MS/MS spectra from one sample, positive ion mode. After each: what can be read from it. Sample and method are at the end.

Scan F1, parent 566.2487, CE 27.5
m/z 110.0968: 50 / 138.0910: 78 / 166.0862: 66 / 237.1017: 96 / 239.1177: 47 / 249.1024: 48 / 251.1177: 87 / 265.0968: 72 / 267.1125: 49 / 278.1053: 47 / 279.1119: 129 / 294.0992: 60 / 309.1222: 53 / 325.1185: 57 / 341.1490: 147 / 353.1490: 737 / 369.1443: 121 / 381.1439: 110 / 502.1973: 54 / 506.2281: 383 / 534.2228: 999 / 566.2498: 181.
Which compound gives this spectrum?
Best ion formula, uncertain: C30H36N3O8+. Estimated probability 0.57.
Peak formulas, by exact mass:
- 566.2498 C30H36N3O8+ precursor
- 534.2228 C29H32N3O7+ (loss of CH4O)
- 506.2281 C28H32N3O6+ (loss of C2H4O2)
- 502.1973 C28H28N3O6+ (loss of C2H8O2)
- 381.1439 C21H21N2O5+ (loss of C9H15NO3)
- 369.1443 C20H21N2O5+ (loss of C10H15NO3)
- 353.1490 C20H21N2O4+
- 341.1490 C19H21N2O4+
- 325.1185 C18H17N2O4+
- 309.1222 C18H17N2O3+
- 279.1119 C17H15N2O2+
- 267.1125 C16H15N2O2+
- 265.0968 C16H13N2O2+
- 251.1177 C16H15N2O+
- 249.1024 C16H13N2O+
- 239.1177 C15H15N2O+
- 237.1017 C15H13N2O+
- 166.0862 C9H12NO2+
- 138.0910 C8H12NO+
- 110.0968 C7H12N+

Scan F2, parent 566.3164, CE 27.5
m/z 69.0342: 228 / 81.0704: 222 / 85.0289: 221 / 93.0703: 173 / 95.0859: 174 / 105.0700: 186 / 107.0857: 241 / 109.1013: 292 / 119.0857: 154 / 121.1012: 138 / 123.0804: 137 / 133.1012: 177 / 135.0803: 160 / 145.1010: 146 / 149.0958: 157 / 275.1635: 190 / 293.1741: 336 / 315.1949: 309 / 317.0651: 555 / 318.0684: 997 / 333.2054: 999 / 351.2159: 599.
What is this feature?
Best ion formula, uncertain: C26H48NO12+. Estimated probability 0.82.
Peak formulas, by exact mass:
- 293.1741 C17H25O4+
- 275.1635 C17H23O3+
- 149.0958 C10H13O+
- 145.1010 C11H13+
- 135.0803 C9H11O+
- 133.1012 C10H13+
- 123.0804 C8H11O+
- 121.1012 C9H13+
- 119.0857 C9H11+
- 109.1013 C8H13+
- 107.0857 C8H11+
- 105.0700 C8H9+
- 95.0859 C7H11+
- 93.0703 C7H9+
- 85.0289 C4H5O2+
- 81.0704 C6H9+
- 69.0342 C4H5O+

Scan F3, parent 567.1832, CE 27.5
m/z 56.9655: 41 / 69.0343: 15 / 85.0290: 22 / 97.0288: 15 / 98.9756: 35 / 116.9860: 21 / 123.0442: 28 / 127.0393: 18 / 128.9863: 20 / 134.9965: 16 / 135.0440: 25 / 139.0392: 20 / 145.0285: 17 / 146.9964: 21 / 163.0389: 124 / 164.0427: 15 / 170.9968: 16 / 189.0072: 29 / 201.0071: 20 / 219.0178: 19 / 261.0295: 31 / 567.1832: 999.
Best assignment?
Low-mass fragments fit 139.0392 C7H7O3+, 127.0393 C6H7O3+, 123.0442 C7H7O2+, 97.0288 C5H5O2+, 85.0290 C4H5O2+. No confident formula. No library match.

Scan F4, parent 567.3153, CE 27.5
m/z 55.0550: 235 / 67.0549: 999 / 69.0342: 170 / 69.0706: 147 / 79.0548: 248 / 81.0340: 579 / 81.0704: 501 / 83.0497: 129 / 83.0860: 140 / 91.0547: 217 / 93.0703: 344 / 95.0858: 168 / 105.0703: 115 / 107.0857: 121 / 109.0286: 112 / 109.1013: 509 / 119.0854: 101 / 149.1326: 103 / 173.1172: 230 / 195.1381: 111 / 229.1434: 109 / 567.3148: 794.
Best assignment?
Best ion formula, uncertain: C30H47O10+. Estimated probability 0.81.
Peak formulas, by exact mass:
- 567.3148 C30H47O10+ precursor
- 229.1434 C12H21O4+
- 195.1381 C12H19O2+
- 173.1172 C9H17O3+
- 149.1326 C11H17+
- 119.0854 C9H11+
- 109.1013 C8H13+
- 109.0286 C6H5O2+
- 107.0857 C8H11+
- 105.0703 C8H9+
- 95.0858 C7H11+
- 93.0703 C7H9+
- 91.0547 C7H7+
- 83.0860 C6H11+
- 83.0497 C5H7O+
- 81.0704 C6H9+
- 81.0340 C5H5O+
- 79.0548 C6H7+
- 69.0706 C5H9+
- 69.0342 C4H5O+
- 67.0549 C5H7+
- 55.0550 C4H7+

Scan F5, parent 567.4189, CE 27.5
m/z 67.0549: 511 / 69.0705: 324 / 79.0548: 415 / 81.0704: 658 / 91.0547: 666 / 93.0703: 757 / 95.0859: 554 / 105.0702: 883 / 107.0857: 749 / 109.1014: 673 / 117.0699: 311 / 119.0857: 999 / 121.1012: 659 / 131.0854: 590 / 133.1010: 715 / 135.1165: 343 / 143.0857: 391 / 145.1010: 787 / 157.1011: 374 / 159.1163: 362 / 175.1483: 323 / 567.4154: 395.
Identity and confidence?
Ion C40H55O2+, likely [M+H]+ of C40H54O2; structure open. Class: Prenol lipids. Estimated probability 0.85.
Peak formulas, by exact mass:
- 567.4154 C40H55O2+ precursor
- 175.1483 C13H19+
- 159.1163 C12H15+
- 157.1011 C12H13+
- 145.1010 C11H13+
- 143.0857 C11H11+
- 135.1165 C10H15+
- 133.1010 C10H13+
- 131.0854 C10H11+
- 121.1012 C9H13+
- 119.0857 C9H11+
- 117.0699 C9H9+
- 109.1014 C8H13+
- 107.0857 C8H11+
- 105.0702 C8H9+
- 95.0859 C7H11+
- 93.0703 C7H9+
- 91.0547 C7H7+
- 81.0704 C6H9+
- 79.0548 C6H7+
- 69.0705 C5H9+
- 67.0549 C5H7+
Structure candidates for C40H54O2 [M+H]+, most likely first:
- Diatoxanthin, CC(C#CC1=C(C)CC(O)CC1(C)C)=CC=CC(C)=CC=CC=C(C)C=CC=C(C)C=CC1=C(C)CC(O)CC1(C)C: 0.11
- something else: 0.89

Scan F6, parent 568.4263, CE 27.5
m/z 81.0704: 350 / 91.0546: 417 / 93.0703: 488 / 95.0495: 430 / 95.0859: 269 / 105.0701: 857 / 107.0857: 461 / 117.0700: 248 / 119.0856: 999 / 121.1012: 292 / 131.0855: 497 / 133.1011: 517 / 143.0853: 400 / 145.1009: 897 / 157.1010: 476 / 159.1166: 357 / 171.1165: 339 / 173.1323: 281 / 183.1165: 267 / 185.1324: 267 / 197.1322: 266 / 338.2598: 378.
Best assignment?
Low-mass fragments fit 173.1323 C13H17+, 171.1165 C13H15+, 159.1166 C12H15+, 157.1010 C12H13+, 145.1009 C11H13+, 143.0853 C11H11+, 133.1011 C10H13+, 131.0855 C10H11+, 121.1012 C9H13+, 119.0856 C9H11+, 117.0700 C9H9+, 107.0857 C8H11+, 105.0701 C8H9+, 95.0859 C7H11+, 95.0495 C6H7O+, 93.0703 C7H9+, 91.0546 C7H7+, 81.0704 C6H9+. Ranked ion formulas (unconfirmed): C36H59NO2P+, score 0.12. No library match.

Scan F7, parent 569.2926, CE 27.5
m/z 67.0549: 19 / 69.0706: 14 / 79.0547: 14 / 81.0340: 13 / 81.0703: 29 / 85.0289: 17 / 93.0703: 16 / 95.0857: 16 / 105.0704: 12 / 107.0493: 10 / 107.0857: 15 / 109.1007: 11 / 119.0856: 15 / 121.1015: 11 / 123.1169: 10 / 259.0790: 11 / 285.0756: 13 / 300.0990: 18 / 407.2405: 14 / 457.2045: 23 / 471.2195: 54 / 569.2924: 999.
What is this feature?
Precursor loses C6H10O5 to 407.2405. Low-mass fragments fit 123.1169 C9H15+, 121.1015 C9H13+, 119.0856 C9H11+, 109.1007 C8H13+, 107.0857 C8H11+, 107.0493 C7H7O+, 105.0704 C8H9+, 95.0857 C7H11+, 93.0703 C7H9+, 85.0289 C4H5O2+, 81.0703 C6H9+, 81.0340 C5H5O+, 79.0547 C6H7+, 67.0549 C5H7+. Ranked ion formulas (unconfirmed): C27H46NaO11+, score 0.27; C33H45O6S+, score 0.25. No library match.

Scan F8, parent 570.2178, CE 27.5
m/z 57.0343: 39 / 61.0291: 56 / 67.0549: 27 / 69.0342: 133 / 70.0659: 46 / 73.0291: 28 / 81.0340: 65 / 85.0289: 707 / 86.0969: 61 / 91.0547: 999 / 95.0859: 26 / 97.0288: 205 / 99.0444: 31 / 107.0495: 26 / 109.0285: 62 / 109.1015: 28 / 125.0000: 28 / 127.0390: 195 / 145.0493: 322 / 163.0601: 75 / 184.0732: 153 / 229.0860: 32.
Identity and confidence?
[M+NH4]+ of C26H32O13; a weak lead is O=C(OCc1ccccc1)c1ccccc1OC1OC(COC2OC(CO)C(O)C(O)C2O)C(O)C(O)C1O or something close to it. Estimated probability 0.52.
Peak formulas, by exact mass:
- 184.0732 C9H12O4+•
- 163.0601 C6H11O5+
- 145.0493 C6H9O4+
- 127.0390 C6H7O3+
- 109.0285 C6H5O2+
- 97.0288 C5H5O2+
- 91.0547 C7H7+
- 85.0289 C4H5O2+
- 81.0340 C5H5O+
- 69.0342 C4H5O+
- 61.0291 C2H5O2+
Structure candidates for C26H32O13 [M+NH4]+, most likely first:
- O=C(OCc1ccccc1)c1ccccc1OC1OC(COC2OC(CO)C(O)C(O)C2O)C(O)C(O)C1O: 0.18
- something else: 0.82

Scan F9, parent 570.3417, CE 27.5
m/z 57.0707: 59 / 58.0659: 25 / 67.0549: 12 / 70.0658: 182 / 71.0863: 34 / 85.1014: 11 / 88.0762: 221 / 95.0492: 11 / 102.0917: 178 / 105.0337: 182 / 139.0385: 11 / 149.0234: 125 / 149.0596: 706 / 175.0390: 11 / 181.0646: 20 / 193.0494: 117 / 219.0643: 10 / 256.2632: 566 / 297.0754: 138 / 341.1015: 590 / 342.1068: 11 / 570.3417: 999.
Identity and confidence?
Ranked ion formulas (unconfirmed): C33H48NO7+, score 0.78. Assuming C33H48NO7+: main product ions: 341.1015 C19H17O6+, 297.0754 C17H13O5+, 256.2632 C16H34NO+, 193.0494 C10H9O4+, 149.0596 C9H9O2+, 149.0234 C8H5O3+, 105.0337 C7H5O+, 102.0917 C5H12NO+, 88.0762 C4H10NO+, 71.0863 C5H11+, 70.0658 C4H8N+, 57.0707 C4H9+. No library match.

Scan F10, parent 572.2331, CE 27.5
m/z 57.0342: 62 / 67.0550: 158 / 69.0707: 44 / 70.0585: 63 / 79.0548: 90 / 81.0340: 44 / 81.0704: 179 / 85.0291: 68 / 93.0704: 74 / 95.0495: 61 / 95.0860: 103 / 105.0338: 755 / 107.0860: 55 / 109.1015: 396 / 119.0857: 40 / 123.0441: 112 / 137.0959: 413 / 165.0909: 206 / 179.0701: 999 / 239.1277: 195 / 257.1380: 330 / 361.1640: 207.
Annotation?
Best ion formula, uncertain: C26H38NO13+. Estimated probability 0.90.
Peak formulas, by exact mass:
- 361.1640 C20H25O6+
- 257.1380 C13H21O5+
- 239.1277 C13H19O4+
- 179.0701 C10H11O3+
- 165.0909 C10H13O2+
- 137.0959 C9H13O+
- 123.0441 C7H7O2+
- 119.0857 C9H11+
- 109.1015 C8H13+
- 107.0860 C8H11+
- 105.0338 C7H5O+
- 95.0860 C7H11+
- 95.0495 C6H7O+
- 93.0704 C7H9+
- 85.0291 C4H5O2+
- 81.0704 C6H9+
- 81.0340 C5H5O+
- 79.0548 C6H7+
- 69.0707 C5H9+
- 67.0550 C5H7+
- 57.0342 C3H5O+

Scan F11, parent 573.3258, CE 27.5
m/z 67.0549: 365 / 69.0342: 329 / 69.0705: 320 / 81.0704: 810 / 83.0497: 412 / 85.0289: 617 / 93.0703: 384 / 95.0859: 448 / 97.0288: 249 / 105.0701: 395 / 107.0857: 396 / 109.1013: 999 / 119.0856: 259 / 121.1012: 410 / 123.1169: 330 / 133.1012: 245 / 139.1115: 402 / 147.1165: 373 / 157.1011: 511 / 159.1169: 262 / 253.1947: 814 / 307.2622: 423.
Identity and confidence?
Ion C29H49O11+, likely [M+H]+ of C29H48O11; structure open. Estimated probability 0.86.
Peak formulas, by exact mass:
- 307.2622 C20H35O2+
- 253.1947 C19H25+
- 159.1169 C12H15+
- 157.1011 C12H13+
- 147.1165 C11H15+
- 139.1115 C9H15O+
- 133.1012 C10H13+
- 123.1169 C9H15+
- 121.1012 C9H13+
- 119.0856 C9H11+
- 109.1013 C8H13+
- 107.0857 C8H11+
- 105.0701 C8H9+
- 97.0288 C5H5O2+
- 95.0859 C7H11+
- 93.0703 C7H9+
- 85.0289 C4H5O2+
- 83.0497 C5H7O+
- 81.0704 C6H9+
- 69.0705 C5H9+
- 69.0342 C4H5O+
- 67.0549 C5H7+

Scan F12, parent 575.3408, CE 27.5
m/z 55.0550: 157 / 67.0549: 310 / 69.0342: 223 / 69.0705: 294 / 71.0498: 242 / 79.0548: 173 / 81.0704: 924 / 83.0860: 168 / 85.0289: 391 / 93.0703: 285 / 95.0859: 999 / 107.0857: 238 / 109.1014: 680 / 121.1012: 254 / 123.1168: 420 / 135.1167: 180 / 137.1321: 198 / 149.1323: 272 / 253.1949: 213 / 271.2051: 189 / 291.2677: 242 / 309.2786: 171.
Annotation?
Ion C29H51O11+, likely [M+H]+ of C29H50O11; structure open. Estimated probability 0.85.
Peak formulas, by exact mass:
- 309.2786 C20H37O2+
- 291.2677 C20H35O+
- 271.2051 C19H27O+
- 253.1949 C19H25+
- 149.1323 C11H17+
- 137.1321 C10H17+
- 135.1167 C10H15+
- 123.1168 C9H15+
- 121.1012 C9H13+
- 109.1014 C8H13+
- 107.0857 C8H11+
- 95.0859 C7H11+
- 93.0703 C7H9+
- 85.0289 C4H5O2+
- 83.0860 C6H11+
- 81.0704 C6H9+
- 79.0548 C6H7+
- 71.0498 C4H7O+
- 69.0705 C5H9+
- 69.0342 C4H5O+
- 67.0549 C5H7+
- 55.0550 C4H7+

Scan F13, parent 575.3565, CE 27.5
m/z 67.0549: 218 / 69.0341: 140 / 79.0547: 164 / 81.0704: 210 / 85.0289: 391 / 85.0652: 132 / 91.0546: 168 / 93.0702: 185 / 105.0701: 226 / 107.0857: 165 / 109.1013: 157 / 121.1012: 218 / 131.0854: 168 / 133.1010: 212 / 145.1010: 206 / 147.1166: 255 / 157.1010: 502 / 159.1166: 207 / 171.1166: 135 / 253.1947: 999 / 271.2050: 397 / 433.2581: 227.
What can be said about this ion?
[M+H]+ of C33H50O8; a weak lead is C=C1CCC2(OC1)OC1CC3C4CC=C5CC(OC6OC(CO)C(O)C(O)C6O)CCC5(C)C4CCC3(C)C1C2C or something close to it. Estimated probability 0.52.
Peak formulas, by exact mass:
- 433.2581 C25H37O6+ (loss of C8H14O2)
- 271.2050 C19H27O+
- 253.1947 C19H25+
- 171.1166 C13H15+
- 159.1166 C12H15+
- 157.1010 C12H13+
- 147.1166 C11H15+
- 145.1010 C11H13+
- 133.1010 C10H13+
- 131.0854 C10H11+
- 121.1012 C9H13+
- 109.1013 C8H13+
- 107.0857 C8H11+
- 105.0701 C8H9+
- 93.0702 C7H9+
- 91.0546 C7H7+
- 85.0652 C5H9O+
- 85.0289 C4H5O2+
- 81.0704 C6H9+
- 79.0547 C6H7+
- 69.0341 C4H5O+
- 67.0549 C5H7+
Structure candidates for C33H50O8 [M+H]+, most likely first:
- C=C1CCC2(OC1)OC1CC3C4CC=C5CC(OC6OC(CO)C(O)C(O)C6O)CCC5(C)C4CCC3(C)C1C2C: 0.18
- something else: 0.82

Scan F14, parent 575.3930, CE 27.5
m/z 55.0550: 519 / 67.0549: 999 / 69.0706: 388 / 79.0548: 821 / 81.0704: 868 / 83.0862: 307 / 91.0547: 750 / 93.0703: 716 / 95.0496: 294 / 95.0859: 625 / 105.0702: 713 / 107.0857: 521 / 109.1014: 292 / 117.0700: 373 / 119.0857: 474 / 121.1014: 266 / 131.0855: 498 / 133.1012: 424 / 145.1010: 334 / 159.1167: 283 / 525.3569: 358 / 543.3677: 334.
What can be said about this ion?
Ion C34H55O7+, likely [M+H]+ of C34H54O7; structure open. Estimated probability 0.75.
Peak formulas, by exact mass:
- 543.3677 C33H51O6+ (loss of CH4O)
- 525.3569 C33H49O5+ (loss of CH6O2)
- 159.1167 C12H15+
- 145.1010 C11H13+
- 133.1012 C10H13+
- 131.0855 C10H11+
- 121.1014 C9H13+
- 119.0857 C9H11+
- 117.0700 C9H9+
- 109.1014 C8H13+
- 107.0857 C8H11+
- 105.0702 C8H9+
- 95.0859 C7H11+
- 95.0496 C6H7O+
- 93.0703 C7H9+
- 91.0547 C7H7+
- 83.0862 C6H11+
- 81.0704 C6H9+
- 79.0548 C6H7+
- 69.0706 C5H9+
- 67.0549 C5H7+
- 55.0550 C4H7+

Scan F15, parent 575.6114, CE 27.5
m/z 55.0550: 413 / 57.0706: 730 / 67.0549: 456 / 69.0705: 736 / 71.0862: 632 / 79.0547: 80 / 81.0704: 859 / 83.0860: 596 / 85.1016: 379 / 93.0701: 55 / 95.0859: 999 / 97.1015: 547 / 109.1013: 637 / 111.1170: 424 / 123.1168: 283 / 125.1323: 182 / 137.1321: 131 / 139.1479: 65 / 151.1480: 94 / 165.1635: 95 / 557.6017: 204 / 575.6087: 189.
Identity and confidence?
Best ion formula, uncertain: C40H79O+. Estimated probability 0.81.
Peak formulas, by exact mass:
- 575.6087 C40H79O+ precursor
- 557.6017 C40H77+ (loss of H2O)
- 165.1635 C12H21+
- 151.1480 C11H19+
- 139.1479 C10H19+
- 137.1321 C10H17+
- 125.1323 C9H17+
- 123.1168 C9H15+
- 111.1170 C8H15+
- 109.1013 C8H13+
- 97.1015 C7H13+
- 95.0859 C7H11+
- 93.0701 C7H9+
- 85.1016 C6H13+
- 83.0860 C6H11+
- 81.0704 C6H9+
- 79.0547 C6H7+
- 71.0862 C5H11+
- 69.0705 C5H9+
- 67.0549 C5H7+
- 57.0706 C4H9+
- 55.0550 C4H7+

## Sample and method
Source given for the study: Dioscorea bulbifera
Instrument: Q Exactive
Data set: Reference metabolome of Dioscorea bulbifera, several tissues, redundant spectra removed
